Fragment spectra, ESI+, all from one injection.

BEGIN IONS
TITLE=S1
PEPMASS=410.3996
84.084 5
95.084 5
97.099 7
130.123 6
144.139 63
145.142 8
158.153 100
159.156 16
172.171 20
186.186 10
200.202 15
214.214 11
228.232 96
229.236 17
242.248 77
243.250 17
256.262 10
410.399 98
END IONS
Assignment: Tentative composition C26H52NO2+. Confidence 0.67. Retention time: 607 s.
Peak assignments: 130.123 = C7H16NO+; 144.139 = C8H18NO+; 158.153 = C9H20NO+; 186.186 = C11H24NO+; 228.232 = C14H30NO+; 242.248 = C15H32NO+; 256.262 = C16H34NO+; 410.399 = C26H52NO2+ precursor

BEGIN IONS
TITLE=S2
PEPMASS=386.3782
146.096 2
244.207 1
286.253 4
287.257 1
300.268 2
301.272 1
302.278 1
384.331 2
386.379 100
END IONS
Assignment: Tentative composition C27H48N+. Confidence 0.84. Retention time: 531 s.
Peak assignments: 146.096 = C10H12N+; 286.253 = C20H32N+; 300.268 = C21H34N+ loss of C6H14; 386.379 = C27H48N+ precursor

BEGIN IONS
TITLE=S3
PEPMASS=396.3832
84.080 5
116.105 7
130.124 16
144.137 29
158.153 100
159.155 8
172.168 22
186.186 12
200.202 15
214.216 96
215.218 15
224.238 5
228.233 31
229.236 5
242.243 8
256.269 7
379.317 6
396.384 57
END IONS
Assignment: Tentative composition C25H50NO2+. Confidence 0.63. Retention time: 591 s.
Peak assignments: 84.080 = C5H10N+; 144.137 = C8H18NO+; 158.153 = C9H20NO+; 214.216 = C13H28NO+; 396.384 = C25H50NO2+ precursor

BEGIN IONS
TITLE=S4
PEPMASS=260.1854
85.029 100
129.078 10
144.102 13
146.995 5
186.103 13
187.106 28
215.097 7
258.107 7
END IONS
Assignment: Tentative composition C13H26NO4+. Confidence 0.80. Retention time: 189 s.
Peak assignments: 85.029 = C4H5O2+; 144.102 = C7H14NO2+

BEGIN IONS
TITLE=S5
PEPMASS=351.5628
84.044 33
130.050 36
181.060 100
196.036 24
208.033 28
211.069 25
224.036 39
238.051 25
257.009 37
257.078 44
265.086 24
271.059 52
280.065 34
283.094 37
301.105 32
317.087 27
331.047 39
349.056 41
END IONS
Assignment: By mass alone: 130.050 C5H8NO3+, 84.044 C4H6NO+. Retention time: 43 s.

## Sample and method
Source: Mus musculus
MS platform: impact
Sample: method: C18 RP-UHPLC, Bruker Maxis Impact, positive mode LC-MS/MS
Tags: GNPS, Metabolomics, mus musculus
Repository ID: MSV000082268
